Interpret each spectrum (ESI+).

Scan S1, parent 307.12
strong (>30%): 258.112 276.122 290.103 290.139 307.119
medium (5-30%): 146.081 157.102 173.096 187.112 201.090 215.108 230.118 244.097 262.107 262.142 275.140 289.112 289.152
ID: Probably not a sample metabolite as such: calcium adduct ion, CaC13H21N3O3+. (p = 0.61). RT 4.2 min.

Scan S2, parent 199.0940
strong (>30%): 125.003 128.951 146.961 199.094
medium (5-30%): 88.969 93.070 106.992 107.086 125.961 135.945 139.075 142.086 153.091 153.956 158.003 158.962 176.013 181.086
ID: Formula: undetermined. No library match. RT 4.2 min.

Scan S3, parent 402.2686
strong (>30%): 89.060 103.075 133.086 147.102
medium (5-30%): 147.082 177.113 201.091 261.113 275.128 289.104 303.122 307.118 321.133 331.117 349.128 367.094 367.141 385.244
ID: Low-mass fragments fit 89.060 C4H9O2+. Possible markers: 89.060 (polyethylene glycol unit). Formula: undetermined. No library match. RT 4.2 min.

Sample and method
Source given for the study: environmental samples
Instrument: Q Exactive
Preparation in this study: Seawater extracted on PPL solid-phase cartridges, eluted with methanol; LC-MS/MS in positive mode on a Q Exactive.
Method: positive mode
Extract: PPL solid-phase extraction
Material: seawater dissolved organic matter
Dataset: Marine DOM Hawaii K-Bay Survey
Keywords: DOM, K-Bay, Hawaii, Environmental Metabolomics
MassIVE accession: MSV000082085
